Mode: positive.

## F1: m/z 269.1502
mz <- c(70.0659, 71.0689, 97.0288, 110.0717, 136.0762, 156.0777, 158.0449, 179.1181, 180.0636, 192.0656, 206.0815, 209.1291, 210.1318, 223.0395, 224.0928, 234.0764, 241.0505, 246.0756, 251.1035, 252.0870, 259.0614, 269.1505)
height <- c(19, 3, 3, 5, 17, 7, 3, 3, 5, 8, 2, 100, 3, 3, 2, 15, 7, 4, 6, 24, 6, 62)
Best ion formula, uncertain: C13H21N2O4+. Another ion of the same compound would help confirm this. Estimated probability 0.63. RT = 4.5 min.
Peak formulas, by exact mass: m/z 269.1505 C13H21N2O4+ (precursor); m/z 209.1291 C11H17N2O2+; m/z 192.0656 C10H10NO3+; m/z 136.0762 C8H10NO+; m/z 70.0659 C4H8N+

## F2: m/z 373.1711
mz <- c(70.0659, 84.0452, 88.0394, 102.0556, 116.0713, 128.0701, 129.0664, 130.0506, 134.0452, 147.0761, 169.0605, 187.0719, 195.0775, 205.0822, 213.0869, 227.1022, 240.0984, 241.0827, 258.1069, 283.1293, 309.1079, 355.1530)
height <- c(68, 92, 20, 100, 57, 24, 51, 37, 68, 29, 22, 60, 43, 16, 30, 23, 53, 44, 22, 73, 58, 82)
Best ion formula, uncertain: C15H25N4O7+. Estimated probability 0.51. RT = 4.5 min.
Peak formulas, by exact mass: m/z 283.1293 C13H19N2O5+; m/z 241.0827 C10H13N2O5+; m/z 240.0984 C10H14N3O4+; m/z 205.0822 C7H13N2O5+; m/z 195.0775 C9H11N2O3+; m/z 187.0719 C7H11N2O4+; m/z 147.0761 C5H11N2O3+; m/z 134.0452 C4H8NO4+; m/z 130.0506 C5H8NO3+; m/z 129.0664 C5H9N2O2+; m/z 116.0713 C5H10NO2+; m/z 102.0556 C4H8NO2+; m/z 88.0394 C3H6NO2+; m/z 84.0452 C4H6NO+; m/z 70.0659 C4H8N+

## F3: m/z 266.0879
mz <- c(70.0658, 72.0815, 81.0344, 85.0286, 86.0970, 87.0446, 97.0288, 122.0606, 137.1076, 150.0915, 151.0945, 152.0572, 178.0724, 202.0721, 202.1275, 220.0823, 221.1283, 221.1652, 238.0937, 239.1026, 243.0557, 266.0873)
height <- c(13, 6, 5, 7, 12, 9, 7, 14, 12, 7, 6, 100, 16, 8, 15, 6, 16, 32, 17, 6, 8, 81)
Precursor loses CO to 238.0937. By mass alone: 97.0288 C5H5O2+, 87.0446 C4H7O2+, 85.0286 C4H5O2+, 72.0815 C4H10N+, 70.0658 C4H8N+. Formula: undetermined. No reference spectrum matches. RT = 4.5 min

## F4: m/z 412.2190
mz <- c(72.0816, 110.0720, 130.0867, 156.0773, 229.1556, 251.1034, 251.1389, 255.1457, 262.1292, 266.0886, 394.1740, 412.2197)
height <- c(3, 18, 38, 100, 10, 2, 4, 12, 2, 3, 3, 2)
Likely formula C18H29N5O6 ([M+H]+, ion C18H30N5O6+). Estimated probability 0.88. RT = 4.5 min.
Peak formulas, by exact mass: m/z 412.2197 C18H30N5O6+ (precursor); m/z 255.1457 C11H19N4O3+; m/z 229.1556 C11H21N2O3+; m/z 156.0773 C6H10N3O2+; m/z 130.0867 C6H12NO2+; m/z 110.0720 C5H8N3+

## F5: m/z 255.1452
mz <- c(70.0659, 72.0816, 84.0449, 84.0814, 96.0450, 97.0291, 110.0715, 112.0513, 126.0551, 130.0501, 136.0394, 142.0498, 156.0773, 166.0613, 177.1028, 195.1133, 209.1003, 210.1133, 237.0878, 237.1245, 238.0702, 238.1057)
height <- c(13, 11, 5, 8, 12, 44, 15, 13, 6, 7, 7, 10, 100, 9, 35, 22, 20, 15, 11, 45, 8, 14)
By mass alone: 166.0613 C7H8N3O2+, 156.0773 C6H10N3O2+, 130.0501 C5H8NO3+, 126.0551 C6H8NO2+, 112.0513 C4H6N3O+, 110.0715 C5H8N3+, 96.0450 C5H6NO+, 84.0814 C5H10N+, 84.0449 C4H6NO+, 72.0816 C4H10N+, 70.0659 C4H8N+. Formula: undetermined. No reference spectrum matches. RT = 4.5 min

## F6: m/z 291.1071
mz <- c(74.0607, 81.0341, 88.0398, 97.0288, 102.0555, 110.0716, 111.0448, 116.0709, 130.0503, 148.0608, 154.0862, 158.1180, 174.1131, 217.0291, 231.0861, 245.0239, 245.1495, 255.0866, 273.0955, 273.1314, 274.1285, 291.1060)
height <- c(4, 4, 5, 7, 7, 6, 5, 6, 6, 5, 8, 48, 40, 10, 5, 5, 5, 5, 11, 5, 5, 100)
Precursor loses C2H4O2 to 231.0861. By mass alone: 130.0503 C5H8NO3+, 116.0709 C5H10NO2+, 111.0448 C6H7O2+, 110.0716 C5H8N3+, 102.0555 C4H8NO2+, 97.0288 C5H5O2+, 88.0398 C3H6NO2+, 81.0341 C5H5O+, 74.0607 C3H8NO+. Formula: undetermined. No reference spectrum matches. RT = 4.5 min

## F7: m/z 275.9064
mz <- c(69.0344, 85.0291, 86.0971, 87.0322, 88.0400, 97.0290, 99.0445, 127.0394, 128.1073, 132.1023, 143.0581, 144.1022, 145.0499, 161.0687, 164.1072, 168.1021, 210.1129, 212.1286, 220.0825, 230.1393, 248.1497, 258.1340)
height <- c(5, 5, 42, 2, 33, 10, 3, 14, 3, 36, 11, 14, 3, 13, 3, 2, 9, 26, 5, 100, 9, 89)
By mass alone: 69.0344 C4H5O+. Formula: undetermined. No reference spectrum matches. RT = 4.5 min

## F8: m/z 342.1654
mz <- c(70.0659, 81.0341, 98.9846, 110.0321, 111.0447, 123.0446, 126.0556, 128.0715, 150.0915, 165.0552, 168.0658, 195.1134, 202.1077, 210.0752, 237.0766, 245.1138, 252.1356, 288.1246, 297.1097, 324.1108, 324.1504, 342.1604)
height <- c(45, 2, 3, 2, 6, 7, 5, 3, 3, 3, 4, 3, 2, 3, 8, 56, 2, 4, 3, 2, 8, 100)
Formula candidates: C15H24N3O6+ (80% of fragment height). Top candidate: [M+H]+ of C15H23N3O6. Assuming C15H24N3O6+: fragments: 297.1097 C13H17N2O6+, 252.1356 C12H18N3O3+, 245.1138 C10H17N2O5+, 237.0766 C12H13O5+, 195.1134 C10H15N2O2+, 168.0658 C8H10NO3+, 165.0552 C9H9O3+, 150.0915 C9H12NO+, 128.0715 C6H10NO2+, 126.0556 C6H8NO2+, 123.0446 C7H7O2+, 111.0447 C6H7O2+, 70.0659 C4H8N+. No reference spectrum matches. RT = 4.5 min

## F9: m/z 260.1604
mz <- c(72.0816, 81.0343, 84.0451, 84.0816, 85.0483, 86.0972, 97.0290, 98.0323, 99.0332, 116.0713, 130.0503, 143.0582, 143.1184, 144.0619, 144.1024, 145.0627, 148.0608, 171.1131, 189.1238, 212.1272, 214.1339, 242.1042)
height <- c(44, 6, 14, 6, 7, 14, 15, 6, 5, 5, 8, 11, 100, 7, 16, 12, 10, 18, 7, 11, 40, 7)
Best ion formula, uncertain: C11H22N3O4+. Estimated probability 0.56. RT = 4.5 min.
Peak formulas, by exact mass: m/z 189.1238 C8H17N2O3+; m/z 171.1131 C8H15N2O2+; m/z 148.0608 C5H10NO4+; m/z 144.1024 C7H14NO2+; m/z 143.1184 C7H15N2O+; m/z 130.0503 C5H8NO3+; m/z 116.0713 C5H10NO2+; m/z 97.0290 C5H5O2+; m/z 86.0972 C5H12N+; m/z 84.0816 C5H10N+; m/z 84.0451 C4H6NO+; m/z 81.0343 C5H5O+; m/z 72.0816 C4H10N+

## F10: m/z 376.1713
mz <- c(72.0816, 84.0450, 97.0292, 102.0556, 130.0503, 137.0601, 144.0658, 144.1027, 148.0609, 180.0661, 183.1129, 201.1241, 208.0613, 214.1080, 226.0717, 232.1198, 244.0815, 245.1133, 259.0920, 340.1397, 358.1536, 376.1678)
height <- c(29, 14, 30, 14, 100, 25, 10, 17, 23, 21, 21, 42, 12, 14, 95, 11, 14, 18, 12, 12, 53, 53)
By mass alone: 144.1027 C7H14NO2+, 144.0658 C6H10NO3+, 130.0503 C5H8NO3+, 102.0556 C4H8NO2+, 97.0292 C5H5O2+, 84.0450 C4H6NO+, 72.0816 C4H10N+. Formula: undetermined. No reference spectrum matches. RT = 4.5 min

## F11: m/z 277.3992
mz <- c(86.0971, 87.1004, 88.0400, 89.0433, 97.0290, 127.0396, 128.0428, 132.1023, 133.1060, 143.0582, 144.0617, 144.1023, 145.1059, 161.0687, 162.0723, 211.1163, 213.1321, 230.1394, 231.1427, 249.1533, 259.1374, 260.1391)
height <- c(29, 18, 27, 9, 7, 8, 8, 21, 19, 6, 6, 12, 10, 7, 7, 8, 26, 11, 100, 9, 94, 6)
Formula: undetermined. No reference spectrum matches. RT = 4.5 min

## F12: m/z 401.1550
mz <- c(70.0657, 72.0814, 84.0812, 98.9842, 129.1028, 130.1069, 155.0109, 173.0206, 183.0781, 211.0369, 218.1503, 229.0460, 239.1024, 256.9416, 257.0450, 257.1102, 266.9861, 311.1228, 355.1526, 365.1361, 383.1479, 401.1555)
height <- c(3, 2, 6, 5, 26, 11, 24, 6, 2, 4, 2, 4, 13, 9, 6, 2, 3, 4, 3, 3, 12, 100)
Precursor loses 2 H2O to 365.1361, C6H10O5 to 239.1024. By mass alone: 129.1028 C6H13N2O+, 84.0812 C5H10N+, 72.0814 C4H10N+, 70.0657 C4H8N+. Commonly read as 84.0812 (lysine or pipecolate immonium), though other structures fit. Formula: undetermined. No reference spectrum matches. RT = 4.5 min

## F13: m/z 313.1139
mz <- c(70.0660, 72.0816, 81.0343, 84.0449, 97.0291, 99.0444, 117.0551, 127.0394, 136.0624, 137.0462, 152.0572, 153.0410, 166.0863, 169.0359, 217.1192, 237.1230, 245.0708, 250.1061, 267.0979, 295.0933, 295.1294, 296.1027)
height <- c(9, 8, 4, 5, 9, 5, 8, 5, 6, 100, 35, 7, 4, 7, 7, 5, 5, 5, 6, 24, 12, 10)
Likely formula C12H16N4O6 ([M+H]+, ion C12H17N4O6+). Estimated probability 0.76. RT = 4.5 min.
Peak formulas, by exact mass: m/z 217.1192 C9H17N2O4+; m/z 169.0359 C5H5N4O3+; m/z 166.0863 C9H12NO2+; m/z 137.0462 C5H5N4O+; m/z 127.0394 C6H7O3+; m/z 117.0551 C5H9O3+; m/z 99.0444 C5H7O2+; m/z 97.0291 C5H5O2+; m/z 84.0449 C4H6NO+; m/z 81.0343 C5H5O+; m/z 72.0816 C4H10N+; m/z 70.0660 C4H8N+

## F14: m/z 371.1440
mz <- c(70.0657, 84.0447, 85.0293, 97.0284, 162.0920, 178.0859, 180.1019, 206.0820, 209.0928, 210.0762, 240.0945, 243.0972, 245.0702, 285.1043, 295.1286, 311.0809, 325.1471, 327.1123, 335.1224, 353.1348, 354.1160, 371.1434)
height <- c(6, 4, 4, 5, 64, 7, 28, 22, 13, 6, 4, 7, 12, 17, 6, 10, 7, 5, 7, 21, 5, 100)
Precursor loses H2O to 353.1348, C6H10O5 to 209.0928. By mass alone: 85.0293 C4H5O2+, 84.0447 C4H6NO+, 70.0657 C4H8N+. Formula: undetermined. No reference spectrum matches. RT = 4.5 min

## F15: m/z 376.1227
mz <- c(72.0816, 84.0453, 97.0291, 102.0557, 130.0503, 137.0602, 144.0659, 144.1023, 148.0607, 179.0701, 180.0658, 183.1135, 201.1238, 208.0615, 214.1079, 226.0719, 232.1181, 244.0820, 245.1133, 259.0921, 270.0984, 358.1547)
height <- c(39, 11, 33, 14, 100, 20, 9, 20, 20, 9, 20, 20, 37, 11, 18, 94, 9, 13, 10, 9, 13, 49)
Precursor loses C5H8O4 to 244.0820. By mass alone: 144.1023 C7H14NO2+, 144.0659 C6H10NO3+, 130.0503 C5H8NO3+, 102.0557 C4H8NO2+, 97.0291 C5H5O2+, 84.0453 C4H6NO+, 72.0816 C4H10N+. Formula: undetermined. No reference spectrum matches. RT = 4.5 min

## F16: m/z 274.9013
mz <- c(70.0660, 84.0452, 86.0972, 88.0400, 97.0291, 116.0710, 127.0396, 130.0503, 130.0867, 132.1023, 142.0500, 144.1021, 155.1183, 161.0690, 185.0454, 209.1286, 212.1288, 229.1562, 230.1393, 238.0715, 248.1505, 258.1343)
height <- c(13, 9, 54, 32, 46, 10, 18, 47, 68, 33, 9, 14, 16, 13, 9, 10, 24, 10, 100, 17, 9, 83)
By mass alone: 70.0660 C4H8N+. Formula: undetermined. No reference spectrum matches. RT = 4.5 min

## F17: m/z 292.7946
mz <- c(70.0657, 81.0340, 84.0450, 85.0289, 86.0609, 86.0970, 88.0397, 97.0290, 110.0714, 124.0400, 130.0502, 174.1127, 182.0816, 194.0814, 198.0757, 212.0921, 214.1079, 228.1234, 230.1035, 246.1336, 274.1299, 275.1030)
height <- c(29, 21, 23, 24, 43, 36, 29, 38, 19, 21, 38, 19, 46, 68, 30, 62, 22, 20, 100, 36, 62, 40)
By mass alone: 88.0397 C3H6NO2+, 86.0970 C5H12N+, 86.0609 C4H8NO+, 85.0289 C4H5O2+, 84.0450 C4H6NO+, 81.0340 C5H5O+, 70.0657 C4H8N+. Commonly read as 86.0970 (leucine or isoleucine immonium), 84.0450 (glutamate or glutamine fragment), 70.0657 (proline immonium), though other structures fit. Formula: undetermined. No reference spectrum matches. RT = 4.5 min

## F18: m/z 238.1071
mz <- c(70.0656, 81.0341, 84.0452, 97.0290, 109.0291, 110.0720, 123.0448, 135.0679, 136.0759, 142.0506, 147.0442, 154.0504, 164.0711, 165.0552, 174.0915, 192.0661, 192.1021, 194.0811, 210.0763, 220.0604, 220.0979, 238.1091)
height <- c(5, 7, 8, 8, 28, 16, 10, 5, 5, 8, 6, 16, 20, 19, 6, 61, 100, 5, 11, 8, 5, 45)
Likely formula C12H15NO4 ([M+H]+, ion C12H16NO4+). Estimated probability 0.75. RT = 4.5 min.
Peak formulas, by exact mass: m/z 238.1091 C12H16NO4+ (precursor); m/z 220.0979 C12H14NO3+; m/z 210.0763 C10H12NO4+; m/z 194.0811 C10H12NO3+; m/z 192.1021 C11H14NO2+; m/z 192.0661 C10H10NO3+; m/z 174.0915 C11H12NO+; m/z 165.0552 C9H9O3+; m/z 164.0711 C9H10NO2+; m/z 154.0504 C7H8NO3+; m/z 147.0442 C9H7O2+; m/z 142.0506 C6H8NO3+; m/z 136.0759 C8H10NO+; m/z 123.0448 C7H7O2+; m/z 109.0291 C6H5O2+; m/z 97.0290 C5H5O2+; m/z 84.0452 C4H6NO+; m/z 81.0341 C5H5O+; m/z 70.0656 C4H8N+

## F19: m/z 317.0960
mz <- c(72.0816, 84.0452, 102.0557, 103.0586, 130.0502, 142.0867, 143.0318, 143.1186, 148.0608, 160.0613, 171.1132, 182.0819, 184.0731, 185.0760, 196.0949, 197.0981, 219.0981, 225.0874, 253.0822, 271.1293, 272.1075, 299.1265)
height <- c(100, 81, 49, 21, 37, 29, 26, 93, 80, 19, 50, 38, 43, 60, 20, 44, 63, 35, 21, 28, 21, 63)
Precursor loses CH2O2 + H2O to 253.0822. By mass alone: 160.0613 C6H10NO4+, 130.0502 C5H8NO3+, 102.0557 C4H8NO2+, 84.0452 C4H6NO+, 72.0816 C4H10N+. Commonly read as 84.0452 (glutamate or glutamine fragment), though other structures fit. Formula: undetermined. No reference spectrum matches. RT = 4.5 min

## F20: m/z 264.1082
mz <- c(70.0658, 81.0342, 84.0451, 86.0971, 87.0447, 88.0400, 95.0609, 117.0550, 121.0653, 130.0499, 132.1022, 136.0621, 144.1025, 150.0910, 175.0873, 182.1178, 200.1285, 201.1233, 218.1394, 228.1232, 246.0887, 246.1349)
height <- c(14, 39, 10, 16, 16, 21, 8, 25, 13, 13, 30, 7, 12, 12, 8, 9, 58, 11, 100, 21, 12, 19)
Best ion formula, uncertain: C10H18NO7+. Another ion of the same compound would help confirm this. RT = 4.5 min

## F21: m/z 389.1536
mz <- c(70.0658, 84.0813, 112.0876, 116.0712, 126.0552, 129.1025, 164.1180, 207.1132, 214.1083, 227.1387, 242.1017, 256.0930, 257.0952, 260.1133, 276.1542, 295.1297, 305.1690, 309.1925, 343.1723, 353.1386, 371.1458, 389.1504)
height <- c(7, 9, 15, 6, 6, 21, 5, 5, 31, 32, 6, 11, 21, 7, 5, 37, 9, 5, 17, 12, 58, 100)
Precursor loses H2O to 371.1458, C5H7NO3 to 260.1133. By mass alone: 129.1025 C6H13N2O+, 126.0552 C6H8NO2+, 116.0712 C5H10NO2+, 112.0876 C5H10N3+, 84.0813 C5H10N+, 70.0658 C4H8N+. Commonly read as 84.0813 (lysine or pipecolate immonium), though other structures fit. Formula: undetermined. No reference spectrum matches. RT = 4.5 min

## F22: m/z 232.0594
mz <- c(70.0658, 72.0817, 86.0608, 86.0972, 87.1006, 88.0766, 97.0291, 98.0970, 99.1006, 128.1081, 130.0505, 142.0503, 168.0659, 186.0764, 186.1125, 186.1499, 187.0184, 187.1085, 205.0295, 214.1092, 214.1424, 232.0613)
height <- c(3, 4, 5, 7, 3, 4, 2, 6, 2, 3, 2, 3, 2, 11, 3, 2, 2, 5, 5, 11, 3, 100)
By mass alone: 168.0659 C8H10NO3+, 142.0503 C6H8NO3+, 130.0505 C5H8NO3+, 97.0291 C5H5O2+, 88.0766 C4H10NO+, 86.0608 C4H8NO+, 72.0817 C4H10N+, 70.0658 C4H8N+. Commonly read as 70.0658 (proline immonium), though other structures fit. Formula: undetermined. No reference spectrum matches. RT = 4.5 min

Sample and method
Source given for the study: cereal vinegar sediment (food)
MS platform: Q Exactive HF-X
Study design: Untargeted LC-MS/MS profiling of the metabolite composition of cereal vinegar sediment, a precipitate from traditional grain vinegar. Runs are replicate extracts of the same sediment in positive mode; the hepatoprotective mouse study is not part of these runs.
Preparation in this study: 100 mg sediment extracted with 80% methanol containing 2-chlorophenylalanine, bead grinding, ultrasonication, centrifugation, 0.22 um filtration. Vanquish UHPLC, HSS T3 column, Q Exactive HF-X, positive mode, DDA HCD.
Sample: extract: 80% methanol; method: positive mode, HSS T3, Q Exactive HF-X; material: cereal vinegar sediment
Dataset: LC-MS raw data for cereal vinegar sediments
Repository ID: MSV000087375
